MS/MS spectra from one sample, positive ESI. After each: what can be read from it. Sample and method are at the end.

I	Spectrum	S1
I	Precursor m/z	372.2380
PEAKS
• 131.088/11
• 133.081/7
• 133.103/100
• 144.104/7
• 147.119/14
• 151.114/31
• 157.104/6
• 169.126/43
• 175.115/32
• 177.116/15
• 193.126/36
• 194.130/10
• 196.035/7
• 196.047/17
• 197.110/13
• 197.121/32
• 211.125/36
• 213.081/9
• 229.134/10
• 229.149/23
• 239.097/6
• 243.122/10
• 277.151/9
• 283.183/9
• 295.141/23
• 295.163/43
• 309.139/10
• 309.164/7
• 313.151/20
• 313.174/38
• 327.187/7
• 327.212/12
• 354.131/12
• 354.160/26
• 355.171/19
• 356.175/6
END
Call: Tentative composition C19H34NO6+. Much of the strong signal is not assigned to this ion. Energy setting: 35.

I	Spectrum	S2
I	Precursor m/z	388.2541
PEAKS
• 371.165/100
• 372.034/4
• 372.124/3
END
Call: Tentative composition C16H38NO9+. Another ion of the same compound would help confirm this. Much of the strong signal is not assigned to this ion. Energy setting: 35.

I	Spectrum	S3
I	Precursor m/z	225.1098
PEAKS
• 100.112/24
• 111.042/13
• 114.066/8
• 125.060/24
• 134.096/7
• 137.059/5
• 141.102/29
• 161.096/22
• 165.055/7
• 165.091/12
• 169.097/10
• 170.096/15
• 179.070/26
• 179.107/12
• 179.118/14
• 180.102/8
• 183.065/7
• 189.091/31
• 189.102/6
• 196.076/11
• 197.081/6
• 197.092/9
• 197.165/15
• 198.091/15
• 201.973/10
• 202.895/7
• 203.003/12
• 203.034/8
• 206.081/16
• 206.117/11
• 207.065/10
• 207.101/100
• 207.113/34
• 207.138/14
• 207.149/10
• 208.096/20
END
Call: Tentative composition C12H17O4+. The call may need more than this one scan. Much of the strong signal is not assigned to this ion. Energy setting: 35.

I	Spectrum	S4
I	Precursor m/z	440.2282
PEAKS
• 222.097/3
• 246.185/3
• 256.129/3
• 264.123/6 (C14H18NO4+)
• 264.196/100 (C16H26NO2+)
• 265.105/11 (C14H17O5+)
• 265.141/5 (C15H21O4+)
• 265.199/10
• 342.076/3
• 422.139/4
END
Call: Tentative composition C22H34NO8+. Energy setting: 35.

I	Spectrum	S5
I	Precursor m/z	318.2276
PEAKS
• 109.102/2
• 111.117/5 (C8H15+)
• 121.102/2
• 139.112/22 (C9H15O+)
• 144.102/2
• 155.071/2
• 157.123/5 (C9H17O2+)
• 171.065/5 (C8H11O4+)
• 231.055/4
• 241.143/100 (C13H21O4+ (loss of C3H11NO))
• 242.147/9
• 259.080/3
• 259.155/2
• 261.131/47
• 277.004/4
• 294.979/2
• 295.015/2
• 300.088/5
• 301.116/23
• 310.066/4
END
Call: Tentative composition C16H32NO5+. Energy setting: 35.

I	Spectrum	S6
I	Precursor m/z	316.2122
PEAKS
• 109.101/100 (C8H13+)
• 110.105/7
• 127.112/6 (C8H15O+)
• 137.096/11 (C9H13O+)
• 144.102/11 (C7H14NO2+)
• 155.070/5 (C8H11O3+)
• 155.107/17 (C9H15O2+)
• 170.061/4
• 173.118/4 (C9H17O3+)
• 174.055/6
• 214.088/2
• 239.128/12 (C13H19O4+ (loss of C3H11NO))
• 241.073/5
• 246.078/3
• 256.041/4
• 257.139/26 (C13H21O5+ (loss of C3H9N))
• 258.031/7
• 258.059/3
• 258.077/21
• 259.086/3
• 259.117/2
• 260.036/3
• 270.077/6
• 271.962/6
• 274.884/3
• 274.975/3
• 275.058/5
• 288.030/4
• 288.087/20
• 289.092/2
• 292.892/6
• 293.900/4
• 298.015/3
• 298.072/8
• 298.112/4
• 298.951/2
END
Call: Tentative composition C16H30NO5+. Energy setting: 35.

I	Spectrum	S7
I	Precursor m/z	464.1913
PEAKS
• 199.075/100 (C13H11O2+)
• 200.079/11
• 288.087/5 (C15H14NO5+)
• 288.123/20 (C16H18NO4+)
• 288.159/4 (C17H22NO3+)
• 288.969/3
• 289.069/6 (C15H13O6+)
• 289.105/14 (C16H17O5+)
• 289.141/4
• 289.156/4
• 306.980/5
• 337.162/3
• 375.108/39 (C19H19O8+ (loss of C4H11NO))
• 376.111/4
• 385.071/11
• 407.190/3
• 447.062/11
END
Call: Tentative composition C23H30NO9+. Energy setting: 35.
Possible structures for C23H29NO9 [M+H]+ (probability): 0.21 C[N+](C)(CCOC(c1ccccc1)c1ccc(O)c(O)c1)C1OC(C(=O)[O-])C(O)C(O)C1O (in silico) | 0.79 something else

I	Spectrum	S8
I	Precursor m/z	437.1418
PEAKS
• 137.083/5
• 170.054/17
• 188.065/6
• 189.043/5
• 199.021/10 (C6H8NaO6+)
• 242.112/5
• 260.124/10
• 261.074/17
• 261.110/75 (C13H18NaO4+)
• 261.124/12
• 261.145/17 (C14H22NaO3+)
• 262.015/38
• 262.112/11
• 277.096/6
• 303.121/13
• 327.121/5 (C17H20NaO5+)
• 335.101/9 (C13H19O10+)
• 348.191/12
• 349.195/6
• 356.799/8
• 357.130/15 (C18H22NaO6+ (loss of CH4O4))
• 362.091/10
• 364.098/5
• 375.134/6
• 378.051/6
• 379.129/95
• 380.101/12
• 380.133/11
• 389.121/5 (C18H22NaO8+ (loss of CH4O2))
• 390.124/15
• 391.131/14
• 393.143/6
• 396.023/5
• 401.120/5
• 419.131/100 (C19H24NaO9+ (loss of H2O))
• 420.130/5
END
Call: Tentative composition C19H26NaO10+. Energy setting: 35.

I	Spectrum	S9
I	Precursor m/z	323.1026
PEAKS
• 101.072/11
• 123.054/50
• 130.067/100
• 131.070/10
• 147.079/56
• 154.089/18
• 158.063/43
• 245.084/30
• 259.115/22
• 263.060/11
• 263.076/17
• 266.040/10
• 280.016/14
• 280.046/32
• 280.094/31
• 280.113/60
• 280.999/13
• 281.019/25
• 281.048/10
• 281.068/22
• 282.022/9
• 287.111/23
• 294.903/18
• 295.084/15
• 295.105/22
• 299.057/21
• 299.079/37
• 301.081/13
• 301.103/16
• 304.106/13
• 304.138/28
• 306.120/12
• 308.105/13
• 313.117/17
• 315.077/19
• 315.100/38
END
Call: Tentative composition C18H15N2O4+. Much of the strong signal is not assigned to this ion. Energy setting: 35.

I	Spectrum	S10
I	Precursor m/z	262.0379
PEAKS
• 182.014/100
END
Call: Composition C9H12NO6S+; not identified further. A better scan would help confirm this. Much of the strong signal is not assigned to this ion. Energy setting: 35.

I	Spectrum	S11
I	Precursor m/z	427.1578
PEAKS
• 186.087/7
• 233.116/4
• 249.110/3
• 250.112/4
• 251.056/5
• 251.091/11
• 251.126/100 (C12H20NaO4+)
• 251.162/22
• 252.128/7
• 294.825/6
• 295.115/28 (C13H20NaO6+)
• 306.852/6
• 306.986/5
• 312.836/8
• 317.135/2
• 321.934/27
• 329.129/2
• 339.945/18
• 346.913/15
• 352.996/2
• 384.157/2
• 391.138/3
• 397.176/3
• 403.838/2
• 404.806/2
• 409.148/26 (C18H26NaO9+ (loss of H2O))
• 410.149/6
END
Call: Tentative composition C18H28NaO10+. Energy setting: 35.

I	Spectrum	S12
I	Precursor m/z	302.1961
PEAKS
• 81.070/14 (C6H9+)
• 95.086/9 (C7H11+)
• 99.080/28 (C6H11O+)
• 123.080/5 (C8H11O+)
• 141.091/88 (C8H13O2+)
• 142.094/5
• 144.102/6 (C7H14NO2+)
• 159.102/16 (C8H15O3+)
• 177.054/4
• 181.133/6
• 198.149/9 (C11H20NO2+)
• 243.123/100 (C12H19O5+ (loss of C3H9N))
• 244.126/7
• 245.136/22 (C12H21O5+ (loss of C3H7N))
• 256.040/7
• 257.069/5
• 257.095/6
• 258.021/42
• 259.024/5
• 261.090/3
• 274.039/7
• 276.032/3
• 279.911/4
• 280.049/4
• 284.001/6
• 284.092/6
• 284.111/3
• 284.128/10
• 284.142/3
• 284.162/4
• 284.178/4
• 285.089/6
• 285.124/17
• 285.181/11
• 286.069/5
• 292.049/5
END
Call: Tentative composition C15H28NO5+. Energy setting: 35.

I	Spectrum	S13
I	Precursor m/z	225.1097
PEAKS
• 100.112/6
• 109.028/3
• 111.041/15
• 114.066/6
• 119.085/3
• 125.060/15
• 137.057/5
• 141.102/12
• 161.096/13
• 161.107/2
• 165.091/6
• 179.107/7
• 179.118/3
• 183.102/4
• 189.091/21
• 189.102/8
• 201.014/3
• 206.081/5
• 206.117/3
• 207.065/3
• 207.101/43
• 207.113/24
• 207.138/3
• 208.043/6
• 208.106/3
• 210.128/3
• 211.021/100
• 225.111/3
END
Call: Tentative composition C12H17O4+. The call may need more than this one scan. Much of the strong signal is not assigned to this ion. Energy setting: 35.

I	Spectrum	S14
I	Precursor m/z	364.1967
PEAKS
• 170.154/100 (C10H20NO+)
• 171.157/7
• 188.165/58 (C10H22NO2+)
• 189.053/2
• 189.089/3
• 189.168/4
• 199.021/2
• 209.092/2
• 250.039/2
• 274.039/9
• 305.157/3
• 322.870/9
• 323.997/2
• 340.881/31
• 341.884/3
• 346.132/3
• 358.892/4
END
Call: Ion C16H30NO8+, likely [M+H]+ of C16H29NO8; structure open. Energy setting: 35.

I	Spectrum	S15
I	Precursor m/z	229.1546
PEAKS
• 70.065/29 (C4H8N+)
• 114.055/3
• 124.076/9 (C7H10NO+)
• 126.091/3
• 142.086/100 (C7H12NO2+ (loss of C4H9NO))
• 143.089/4
• 151.039/2
• 170.081/7 (C8H12NO3+ (loss of C3H9N))
• 182.027/2
• 188.002/6
• 201.054/6
• 201.079/4
• 202.087/4
• 205.990/27
• 206.012/9
• 206.996/2
• 210.087/2
• 211.039/3
• 211.133/4
• 211.145/2
• 212.091/4
• 212.128/3
• 224.001/6
END
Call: Tentative composition C11H21N2O3+. Energy setting: 35.
